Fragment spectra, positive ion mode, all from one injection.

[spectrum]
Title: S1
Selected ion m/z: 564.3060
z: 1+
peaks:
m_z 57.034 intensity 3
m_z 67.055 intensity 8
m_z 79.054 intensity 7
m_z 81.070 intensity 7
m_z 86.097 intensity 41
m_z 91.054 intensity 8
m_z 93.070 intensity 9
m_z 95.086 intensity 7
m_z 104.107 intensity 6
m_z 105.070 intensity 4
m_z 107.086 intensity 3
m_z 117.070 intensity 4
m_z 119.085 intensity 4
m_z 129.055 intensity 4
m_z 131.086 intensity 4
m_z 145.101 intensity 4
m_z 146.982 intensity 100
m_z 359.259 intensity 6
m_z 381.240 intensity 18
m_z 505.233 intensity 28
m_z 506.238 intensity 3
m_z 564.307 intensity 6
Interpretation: Probably LPC 20:5, C28H48NO7P, as [M+Na]+. Retention time: 335 s.
Assigned peaks: 564.307: precursor; 505.233: C25H39NaO7P+; 359.259: C23H35O3+; 146.982: C2H5NaO4P+; 131.086: C10H11+; 105.070: C8H9+; 104.107: C5H14NO+; 95.086: C7H11+; 93.070: C7H9+; 91.054: C7H7+; 86.097: C5H12N+; 81.070: C6H9+; 79.054: C6H7+; 67.055: C5H7+

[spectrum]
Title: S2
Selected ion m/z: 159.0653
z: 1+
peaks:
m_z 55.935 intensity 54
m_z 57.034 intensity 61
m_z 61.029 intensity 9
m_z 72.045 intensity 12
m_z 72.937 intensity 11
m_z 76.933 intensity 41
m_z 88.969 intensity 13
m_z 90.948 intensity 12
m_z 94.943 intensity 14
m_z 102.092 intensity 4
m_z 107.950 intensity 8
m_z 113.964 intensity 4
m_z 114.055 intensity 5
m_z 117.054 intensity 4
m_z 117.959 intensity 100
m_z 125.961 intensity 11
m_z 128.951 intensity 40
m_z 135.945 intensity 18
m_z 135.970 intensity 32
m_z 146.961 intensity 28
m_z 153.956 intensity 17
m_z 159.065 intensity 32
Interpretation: Likely formula C7H10O4 ([M+H]+, ion C7H11O4+). Some main peaks are unassigned, so the spectrum may be mixed. Retention time: 342 s.

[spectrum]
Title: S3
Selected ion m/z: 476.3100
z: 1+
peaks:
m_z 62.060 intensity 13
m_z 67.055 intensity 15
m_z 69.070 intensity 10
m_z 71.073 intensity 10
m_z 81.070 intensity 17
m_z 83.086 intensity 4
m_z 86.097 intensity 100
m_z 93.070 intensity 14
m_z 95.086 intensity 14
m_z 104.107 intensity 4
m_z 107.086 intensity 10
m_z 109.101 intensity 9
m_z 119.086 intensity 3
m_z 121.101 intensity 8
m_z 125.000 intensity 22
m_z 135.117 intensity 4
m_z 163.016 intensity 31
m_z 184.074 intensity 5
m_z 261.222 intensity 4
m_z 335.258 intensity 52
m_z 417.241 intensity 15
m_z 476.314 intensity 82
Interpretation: By mass alone: 121.101 C9H13+, 109.101 C8H13+, 107.086 C8H11+, 95.086 C7H11+, 93.070 C7H9+, 86.097 C5H12N+, 81.070 C6H9+, 69.070 C5H9+, 67.055 C5H7+, 62.060 C2H8NO+. No confident formula. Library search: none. Retention time: 343 s.

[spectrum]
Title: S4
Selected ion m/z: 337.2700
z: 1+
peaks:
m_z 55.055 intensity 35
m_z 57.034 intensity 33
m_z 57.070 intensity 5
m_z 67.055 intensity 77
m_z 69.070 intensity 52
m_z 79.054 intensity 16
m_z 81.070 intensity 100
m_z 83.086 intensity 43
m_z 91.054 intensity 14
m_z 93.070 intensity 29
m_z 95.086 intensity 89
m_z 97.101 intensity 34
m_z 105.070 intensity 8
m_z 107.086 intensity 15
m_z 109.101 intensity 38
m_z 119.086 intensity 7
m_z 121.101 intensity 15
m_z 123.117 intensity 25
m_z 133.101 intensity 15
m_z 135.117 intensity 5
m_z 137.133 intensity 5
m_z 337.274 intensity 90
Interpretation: By mass alone: 135.117 C10H15+, 133.101 C10H13+, 123.117 C9H15+, 121.101 C9H13+, 119.086 C9H11+, 109.101 C8H13+, 107.086 C8H11+, 105.070 C8H9+, 97.101 C7H13+, 95.086 C7H11+, 93.070 C7H9+, 91.054 C7H7+, 83.086 C6H11+, 81.070 C6H9+, 79.054 C6H7+, 69.070 C5H9+, 67.055 C5H7+, 57.070 C4H9+, 57.034 C3H5O+, 55.055 C4H7+. No confident formula. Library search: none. Retention time: 344 s.

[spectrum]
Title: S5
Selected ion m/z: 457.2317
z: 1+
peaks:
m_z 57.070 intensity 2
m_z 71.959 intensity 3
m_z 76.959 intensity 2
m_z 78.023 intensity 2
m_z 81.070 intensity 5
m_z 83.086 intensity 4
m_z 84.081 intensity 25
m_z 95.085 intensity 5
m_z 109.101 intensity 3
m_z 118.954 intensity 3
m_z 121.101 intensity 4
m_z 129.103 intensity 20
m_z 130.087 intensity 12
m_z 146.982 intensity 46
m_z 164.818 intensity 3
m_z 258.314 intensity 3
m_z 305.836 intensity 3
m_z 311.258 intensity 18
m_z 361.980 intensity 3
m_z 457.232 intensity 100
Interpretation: By mass alone: 130.087 C6H12NO2+, 121.101 C9H13+, 109.101 C8H13+, 95.085 C7H11+, 84.081 C5H10N+, 83.086 C6H11+, 81.070 C6H9+. No confident formula. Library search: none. Retention time: 346 s.

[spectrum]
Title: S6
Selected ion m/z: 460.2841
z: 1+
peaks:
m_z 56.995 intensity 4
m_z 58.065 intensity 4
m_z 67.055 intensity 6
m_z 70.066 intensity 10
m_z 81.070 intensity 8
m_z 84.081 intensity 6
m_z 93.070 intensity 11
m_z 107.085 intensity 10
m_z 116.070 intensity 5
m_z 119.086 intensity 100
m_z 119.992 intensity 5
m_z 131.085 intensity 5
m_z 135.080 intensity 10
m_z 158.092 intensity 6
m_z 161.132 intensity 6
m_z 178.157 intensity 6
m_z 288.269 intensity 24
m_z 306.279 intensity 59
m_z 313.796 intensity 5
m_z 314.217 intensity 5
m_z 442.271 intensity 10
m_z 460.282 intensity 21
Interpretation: Ranked ion formulas (unconfirmed): C30H38NO3+ (78% of fragment height). Top candidate: [M+H]+ of C30H37NO3. Assuming C30H38NO3+: main product ions: 161.132 C12H17+, 135.080 C9H11O+, 131.085 C10H11+, 119.086 C9H11+, 116.070 C5H10NO2+, 107.085 C8H11+, 93.070 C7H9+, 84.081 C5H10N+, 81.070 C6H9+, 70.066 C4H8N+, 67.055 C5H7+, 58.065 C3H8N+. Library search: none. Retention time: 347 s.

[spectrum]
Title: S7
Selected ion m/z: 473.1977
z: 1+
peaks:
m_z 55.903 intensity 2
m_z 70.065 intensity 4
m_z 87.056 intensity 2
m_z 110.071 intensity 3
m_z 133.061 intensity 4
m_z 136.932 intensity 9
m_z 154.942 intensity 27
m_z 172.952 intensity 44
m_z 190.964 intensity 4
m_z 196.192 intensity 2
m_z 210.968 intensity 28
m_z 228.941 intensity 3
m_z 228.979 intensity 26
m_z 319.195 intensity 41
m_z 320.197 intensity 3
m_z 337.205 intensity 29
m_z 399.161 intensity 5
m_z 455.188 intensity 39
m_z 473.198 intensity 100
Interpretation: Losses from the precursor: H2O to 455.188. By mass alone: 110.071 C5H8N3+, 70.065 C4H8N+. No confident formula. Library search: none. Retention time: 348 s.

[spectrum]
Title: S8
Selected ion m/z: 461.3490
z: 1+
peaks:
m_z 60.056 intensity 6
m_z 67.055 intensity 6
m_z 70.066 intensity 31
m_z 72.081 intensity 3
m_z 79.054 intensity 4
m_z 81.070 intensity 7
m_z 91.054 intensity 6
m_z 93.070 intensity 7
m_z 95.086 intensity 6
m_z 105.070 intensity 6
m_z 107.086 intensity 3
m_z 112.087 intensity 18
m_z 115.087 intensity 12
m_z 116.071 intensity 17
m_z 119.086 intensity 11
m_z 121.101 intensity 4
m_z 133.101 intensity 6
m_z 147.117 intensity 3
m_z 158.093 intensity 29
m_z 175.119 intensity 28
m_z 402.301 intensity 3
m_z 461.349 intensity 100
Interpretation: Probably FA 20:4 amide of arginine, C26H44N4O3, as [M+H]+. Retention time: 349 s.
Assigned peaks: 461.349: precursor; 402.301: C25H40NO3+; 175.119: C6H15N4O2+; 158.093: C6H12N3O2+; 147.117: C11H15+; 133.101: C10H13+; 121.101: C9H13+; 119.086: C9H11+; 116.071: C5H10NO2+; 115.087: C5H11N2O+; 112.087: C5H10N3+; 107.086: C8H11+; 105.070: C8H9+; 95.086: C7H11+; 93.070: C7H9+; 91.054: C7H7+; 81.070: C6H9+; 79.054: C6H7+; 72.081: C4H10N+; 70.066: C4H8N+; 67.055: C5H7+

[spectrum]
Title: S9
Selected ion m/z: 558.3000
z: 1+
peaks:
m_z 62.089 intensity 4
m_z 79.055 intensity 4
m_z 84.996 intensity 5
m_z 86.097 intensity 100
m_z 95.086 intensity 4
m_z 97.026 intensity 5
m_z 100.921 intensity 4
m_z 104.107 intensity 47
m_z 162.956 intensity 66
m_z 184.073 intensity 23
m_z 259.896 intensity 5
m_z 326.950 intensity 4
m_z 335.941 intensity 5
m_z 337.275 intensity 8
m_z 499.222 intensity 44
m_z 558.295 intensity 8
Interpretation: By mass alone: 104.107 C5H14NO+, 86.097 C5H12N+. No confident formula. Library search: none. Retention time: 350 s.

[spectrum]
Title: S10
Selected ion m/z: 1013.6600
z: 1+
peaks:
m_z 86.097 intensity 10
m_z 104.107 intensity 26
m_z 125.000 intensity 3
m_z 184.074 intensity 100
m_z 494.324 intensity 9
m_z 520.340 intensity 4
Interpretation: By mass alone: 104.107 C5H14NO+, 86.097 C5H12N+. No confident formula. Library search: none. Retention time: 351 s.

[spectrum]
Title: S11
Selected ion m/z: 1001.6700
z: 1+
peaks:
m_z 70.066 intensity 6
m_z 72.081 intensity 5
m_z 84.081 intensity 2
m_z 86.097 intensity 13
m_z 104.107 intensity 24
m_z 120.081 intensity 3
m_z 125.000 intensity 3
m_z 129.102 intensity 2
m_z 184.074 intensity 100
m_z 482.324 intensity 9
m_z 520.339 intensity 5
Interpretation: By mass alone: 104.107 C5H14NO+, 86.097 C5H12N+, 70.066 C4H8N+. No confident formula. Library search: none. Retention time: 351 s.

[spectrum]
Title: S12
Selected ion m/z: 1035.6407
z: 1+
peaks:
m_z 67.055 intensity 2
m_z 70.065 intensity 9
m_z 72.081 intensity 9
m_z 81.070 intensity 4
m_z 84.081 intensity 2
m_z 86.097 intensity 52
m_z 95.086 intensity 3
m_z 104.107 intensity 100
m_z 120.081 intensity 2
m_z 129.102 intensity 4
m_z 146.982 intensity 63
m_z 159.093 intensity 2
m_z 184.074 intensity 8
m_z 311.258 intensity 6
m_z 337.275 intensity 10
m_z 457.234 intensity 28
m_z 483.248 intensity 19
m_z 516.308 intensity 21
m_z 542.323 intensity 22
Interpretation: Probably LPC 18:3, C26H48NO7P, as [2M+H]+. Another ion of the same compound would help confirm this. Retention time: 352 s.
Assigned peaks: 516.308: C26H47NO7P+; 337.275: C21H37O3+; 311.258: C19H35O3+; 184.074: C5H15NO4P+; 104.107: C5H14NO+; 86.097: C5H12N+; 72.081: C4H10N+; 70.065: C4H8N+

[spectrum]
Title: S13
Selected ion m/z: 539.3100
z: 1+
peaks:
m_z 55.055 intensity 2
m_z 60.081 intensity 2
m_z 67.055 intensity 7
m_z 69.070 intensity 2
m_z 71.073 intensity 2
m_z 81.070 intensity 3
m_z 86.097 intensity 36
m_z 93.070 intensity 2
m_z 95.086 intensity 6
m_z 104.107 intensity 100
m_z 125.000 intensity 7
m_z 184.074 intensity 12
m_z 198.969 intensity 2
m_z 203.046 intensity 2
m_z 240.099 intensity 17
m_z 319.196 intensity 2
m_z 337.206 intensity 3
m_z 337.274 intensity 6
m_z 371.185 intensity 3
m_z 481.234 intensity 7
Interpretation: Best ion formula, uncertain: C24H48N2O9P+. Another ion of the same compound would help confirm this. Retention time: 352 s.
Assigned peaks: 337.274: C21H37O3+; 240.099: C8H19NO5P+; 184.074: C5H15NO4P+; 125.000: C2H6O4P+; 104.107: C5H14NO+; 95.086: C7H11+; 86.097: C5H12N+; 67.055: C5H7+

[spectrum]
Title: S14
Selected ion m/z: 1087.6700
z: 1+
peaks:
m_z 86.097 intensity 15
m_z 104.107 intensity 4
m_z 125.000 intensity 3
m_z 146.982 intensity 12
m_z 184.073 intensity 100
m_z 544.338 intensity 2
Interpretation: Probably LPC 20:4, C28H50NO7P, as [2M+H]+. Another ion of the same compound would help confirm this. Retention time: 353 s.
Assigned peaks: 184.073: C5H15NO4P+; 104.107: C5H14NO+; 86.097: C5H12N+

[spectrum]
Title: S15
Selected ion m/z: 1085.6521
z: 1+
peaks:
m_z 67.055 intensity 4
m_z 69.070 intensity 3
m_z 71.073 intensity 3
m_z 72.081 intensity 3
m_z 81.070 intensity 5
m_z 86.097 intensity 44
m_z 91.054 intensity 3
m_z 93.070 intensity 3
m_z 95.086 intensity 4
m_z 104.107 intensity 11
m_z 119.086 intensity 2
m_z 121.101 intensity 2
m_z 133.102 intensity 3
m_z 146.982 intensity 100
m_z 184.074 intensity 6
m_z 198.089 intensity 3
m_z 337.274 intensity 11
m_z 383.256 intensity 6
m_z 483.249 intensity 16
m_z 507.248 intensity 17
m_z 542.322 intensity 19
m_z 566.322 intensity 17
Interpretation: Tentatively the lipid LPC 19:3 (C27H50NO7P, [2M+Na]+). Another ion of the same compound would help confirm this. Retention time: 353 s.
Assigned peaks: 146.982: C2H5NaO4P+; 104.107: C5H14NO+; 95.086: C7H11+; 86.097: C5H12N+; 81.070: C6H9+; 67.055: C5H7+

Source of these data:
Organism or sample type: Mus musculus
Instrument: Q Exactive
Preparation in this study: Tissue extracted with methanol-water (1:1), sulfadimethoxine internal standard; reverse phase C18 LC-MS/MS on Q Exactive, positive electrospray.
Sample metadata: material: duodenum; method: reverse phase C18, positive ESI, Q Exactive; extract: methanol-water (1:1)
Dataset: ABX 3D Mouse Plates 1-16
MassIVE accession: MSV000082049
